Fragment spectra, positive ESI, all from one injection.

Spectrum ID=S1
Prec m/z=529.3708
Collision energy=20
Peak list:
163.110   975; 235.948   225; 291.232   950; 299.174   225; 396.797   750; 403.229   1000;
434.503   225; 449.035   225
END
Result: Ion formula probably C29H53O8+. Some main peaks are unassigned, so the spectrum may be mixed. Retention 28.9 min.

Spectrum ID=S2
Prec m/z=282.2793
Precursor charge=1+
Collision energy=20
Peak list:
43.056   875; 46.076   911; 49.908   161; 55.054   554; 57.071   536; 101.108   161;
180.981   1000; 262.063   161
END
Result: Ion formula probably C18H36NO+. This scan alone may not settle the call. Retention 28.9 min.

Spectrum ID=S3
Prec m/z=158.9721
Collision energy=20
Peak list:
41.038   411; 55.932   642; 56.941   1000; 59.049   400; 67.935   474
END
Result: Likely inorganic or metal-containing ion. This scan alone may not settle the call. Retention 28.9 min.

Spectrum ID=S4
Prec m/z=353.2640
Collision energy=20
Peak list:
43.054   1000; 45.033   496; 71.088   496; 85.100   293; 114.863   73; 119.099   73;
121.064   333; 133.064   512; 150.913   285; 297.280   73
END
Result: Fragments with one fitting formula: 85.100 C6H13+, 45.033 C2H5O+, 43.054 C3H7+. No formula scored well. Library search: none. Retention 28.9 min.

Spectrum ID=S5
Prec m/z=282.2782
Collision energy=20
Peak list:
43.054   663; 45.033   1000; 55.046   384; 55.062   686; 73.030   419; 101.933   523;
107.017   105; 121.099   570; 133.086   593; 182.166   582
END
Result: Ion formula probably C18H36NO+. Some main peaks are unassigned, so the spectrum may be mixed. Retention 28.9 min.

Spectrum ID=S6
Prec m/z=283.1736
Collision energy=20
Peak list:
45.034   1000 C2H5O+; 55.054   258 C4H7+; 57.070   179 C4H9+; 59.029   95; 68.057   242; 111.115   274 C8H15+;
142.972   179; 161.983   211; 211.204   132; 241.087   205
END
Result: Ion formula probably C12H27O7+. This scan alone may not settle the call. Retention 28.9 min.

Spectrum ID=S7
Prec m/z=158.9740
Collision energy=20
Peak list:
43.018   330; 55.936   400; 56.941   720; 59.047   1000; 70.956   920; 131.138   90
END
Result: Likely inorganic or metal-containing ion. Retention 28.9 min.

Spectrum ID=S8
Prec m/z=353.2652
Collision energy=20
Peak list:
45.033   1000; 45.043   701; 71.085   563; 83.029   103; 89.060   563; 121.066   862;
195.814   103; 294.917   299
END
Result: Fragments with one fitting formula: 71.085 C5H11+, 45.033 C2H5O+. No formula scored well. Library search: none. Retention 28.9 min.

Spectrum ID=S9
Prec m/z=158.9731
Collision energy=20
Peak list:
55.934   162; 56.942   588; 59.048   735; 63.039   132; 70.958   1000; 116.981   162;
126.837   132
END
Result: Likely inorganic or metal-containing ion. Retention 28.9 min.

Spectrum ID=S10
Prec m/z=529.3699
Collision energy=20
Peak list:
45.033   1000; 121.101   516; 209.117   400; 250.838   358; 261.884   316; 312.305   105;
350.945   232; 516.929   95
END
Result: Fragments with one fitting formula: 121.101 C9H13+, 45.033 C2H5O+. No formula scored well. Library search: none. Retention 28.9 min.

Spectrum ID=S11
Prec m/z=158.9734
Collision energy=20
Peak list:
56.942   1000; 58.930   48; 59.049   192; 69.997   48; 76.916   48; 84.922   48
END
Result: Likely inorganic or metal-containing ion. This scan alone may not settle the call. Retention 28.9 min.

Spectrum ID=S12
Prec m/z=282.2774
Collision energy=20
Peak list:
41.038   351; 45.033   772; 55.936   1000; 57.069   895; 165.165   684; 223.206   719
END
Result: Ion formula probably C18H36NO+. This scan alone may not settle the call. Retention 28.9 min.

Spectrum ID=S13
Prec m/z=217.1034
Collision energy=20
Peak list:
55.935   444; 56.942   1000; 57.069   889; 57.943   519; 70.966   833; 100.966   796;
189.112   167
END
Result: Likely inorganic or metal-containing ion. This scan alone may not settle the call. Retention 28.9 min.

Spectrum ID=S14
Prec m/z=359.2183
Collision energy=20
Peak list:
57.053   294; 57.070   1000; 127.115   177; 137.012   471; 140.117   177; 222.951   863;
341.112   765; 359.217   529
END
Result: Fragments with one fitting formula: 140.117 C7H14N3+, 57.070 C4H9+. No formula scored well. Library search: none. Retention 28.9 min.

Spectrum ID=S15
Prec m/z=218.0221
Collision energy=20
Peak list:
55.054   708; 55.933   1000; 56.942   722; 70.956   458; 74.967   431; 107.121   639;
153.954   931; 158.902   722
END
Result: Likely inorganic or metal-containing ion. Retention 28.9 min.

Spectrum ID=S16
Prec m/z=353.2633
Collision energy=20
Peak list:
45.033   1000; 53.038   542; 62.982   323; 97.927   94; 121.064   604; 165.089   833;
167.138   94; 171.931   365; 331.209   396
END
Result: Fragments with one fitting formula: 53.038 C4H5+, 45.033 C2H5O+. No formula scored well. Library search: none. Retention 29.0 min.

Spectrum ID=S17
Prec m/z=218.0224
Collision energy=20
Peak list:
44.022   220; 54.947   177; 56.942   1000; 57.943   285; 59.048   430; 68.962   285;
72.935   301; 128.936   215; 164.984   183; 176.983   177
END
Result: Likely inorganic or metal-containing ion. Retention 29.0 min.

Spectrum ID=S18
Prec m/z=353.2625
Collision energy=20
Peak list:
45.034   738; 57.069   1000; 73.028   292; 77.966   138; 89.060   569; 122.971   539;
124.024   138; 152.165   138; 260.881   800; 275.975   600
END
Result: Fragments with one fitting formula: 89.060 C4H9O2+, 73.028 C3H5O2+. No formula scored well. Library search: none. Retention 29.0 min.

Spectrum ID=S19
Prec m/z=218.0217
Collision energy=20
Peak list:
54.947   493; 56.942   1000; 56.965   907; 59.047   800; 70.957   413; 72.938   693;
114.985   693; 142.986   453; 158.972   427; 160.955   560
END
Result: Likely inorganic or metal-containing ion. Retention 29.0 min.

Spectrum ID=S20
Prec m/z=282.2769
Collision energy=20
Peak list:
43.055   379 C3H7+; 45.034   811 C2H5O+; 55.054   741 C4H7+; 57.069   1000 C4H9+; 71.082   259; 89.058   517;
95.086   259 C7H11+; 111.078   414; 114.091   569 C6H12NO+; 162.991   405
END
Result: Ion formula probably C18H36NO+. This scan alone may not settle the call. Retention 29.0 min.

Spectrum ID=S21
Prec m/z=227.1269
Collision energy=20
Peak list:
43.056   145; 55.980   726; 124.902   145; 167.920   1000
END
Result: Ion formula probably C12H19O4+. This scan alone may not settle the call. Some main peaks are unassigned, so the spectrum may be mixed. Retention 29.0 min.

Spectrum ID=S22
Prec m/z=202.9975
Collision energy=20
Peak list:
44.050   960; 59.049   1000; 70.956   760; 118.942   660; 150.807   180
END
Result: Mass differences fit C5H8O4 to 70.956. No formula scored well. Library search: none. Retention 29.0 min.

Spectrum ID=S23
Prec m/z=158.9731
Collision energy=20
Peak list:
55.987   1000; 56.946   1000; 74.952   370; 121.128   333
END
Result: Likely inorganic or metal-containing ion. Retention 29.0 min.

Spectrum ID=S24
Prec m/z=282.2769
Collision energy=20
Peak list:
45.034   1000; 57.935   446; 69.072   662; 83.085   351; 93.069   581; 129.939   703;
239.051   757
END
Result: Ion formula probably C18H36NO+. This scan alone may not settle the call. Some main peaks are unassigned, so the spectrum may be mixed. Retention 29.0 min.

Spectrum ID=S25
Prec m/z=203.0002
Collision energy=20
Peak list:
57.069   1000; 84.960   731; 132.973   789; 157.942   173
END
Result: Likely inorganic or metal-containing ion. Retention 29.0 min.

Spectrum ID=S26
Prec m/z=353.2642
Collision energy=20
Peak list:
45.033   951 C2H5O+; 73.028   951 C3H5O2+; 89.059   1000; 275.030   537; 295.192   829
END
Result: Ion formula probably C19H38NaO4+. Another ion of the same compound would help confirm this. Retention 29.0 min.

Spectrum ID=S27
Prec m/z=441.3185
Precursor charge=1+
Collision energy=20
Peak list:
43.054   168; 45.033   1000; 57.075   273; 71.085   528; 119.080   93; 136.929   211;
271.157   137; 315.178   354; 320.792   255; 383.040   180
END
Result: Fragments with one fitting formula: 71.085 C5H11+, 45.033 C2H5O+, 43.054 C3H7+. Formula candidates: C25H45O6+ 0.34. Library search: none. Retention 29.0 min.

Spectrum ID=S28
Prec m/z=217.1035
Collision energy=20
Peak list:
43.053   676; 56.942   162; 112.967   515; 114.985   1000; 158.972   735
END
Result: Likely inorganic or metal-containing ion. This scan alone may not settle the call. Retention 29.0 min.

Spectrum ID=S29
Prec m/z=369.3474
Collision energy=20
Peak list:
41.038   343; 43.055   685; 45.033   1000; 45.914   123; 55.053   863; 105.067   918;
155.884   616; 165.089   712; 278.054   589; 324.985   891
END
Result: Fragments with one fitting formula: 43.055 C3H7+, 41.038 C3H5+. No formula scored well. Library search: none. Retention 29.0 min.

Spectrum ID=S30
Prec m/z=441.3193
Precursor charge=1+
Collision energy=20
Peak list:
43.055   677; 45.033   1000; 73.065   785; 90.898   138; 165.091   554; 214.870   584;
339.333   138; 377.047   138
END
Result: Formula candidates: C25H45O6+ 0.78. Top candidate: [M+H]+ of C25H44O6. Under C25H45O6+: fragment formulas: 165.091 C10H13O2+, 73.065 C4H9O+, 45.033 C2H5O+, 43.055 C3H7+. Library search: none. Retention 29.0 min.

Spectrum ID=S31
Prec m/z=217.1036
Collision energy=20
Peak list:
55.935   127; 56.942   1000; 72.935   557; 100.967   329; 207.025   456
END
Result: Likely inorganic or metal-containing ion. This scan alone may not settle the call. Retention 29.0 min.

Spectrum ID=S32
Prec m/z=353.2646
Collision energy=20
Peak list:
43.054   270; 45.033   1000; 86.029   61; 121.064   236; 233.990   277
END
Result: Fragments with one fitting formula: 121.064 C8H9O+, 45.033 C2H5O+, 43.054 C3H7+. No formula scored well. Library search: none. Retention 29.0 min.

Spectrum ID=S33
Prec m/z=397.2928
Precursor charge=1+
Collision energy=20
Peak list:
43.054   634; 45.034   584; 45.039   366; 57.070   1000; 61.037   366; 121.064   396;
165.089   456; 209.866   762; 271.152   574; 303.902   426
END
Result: Fragments with one fitting formula: 57.070 C4H9+, 45.034 C2H5O+, 43.054 C3H7+. No formula scored well. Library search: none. Retention 29.0 min.

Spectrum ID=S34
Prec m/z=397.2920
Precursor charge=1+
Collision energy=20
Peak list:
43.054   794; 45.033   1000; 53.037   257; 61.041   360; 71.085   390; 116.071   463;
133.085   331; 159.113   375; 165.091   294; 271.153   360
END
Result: Fragments with one fitting formula: 165.091 C10H13O2+, 133.085 C6H13O3+, 71.085 C5H11+, 45.033 C2H5O+, 43.054 C3H7+. No formula scored well. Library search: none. Retention 29.0 min.

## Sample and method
Species: Homo sapiens
Acquired on: Bruker TIMS tof MS
Material: urine
Extract: FASP residue (concentrate)
This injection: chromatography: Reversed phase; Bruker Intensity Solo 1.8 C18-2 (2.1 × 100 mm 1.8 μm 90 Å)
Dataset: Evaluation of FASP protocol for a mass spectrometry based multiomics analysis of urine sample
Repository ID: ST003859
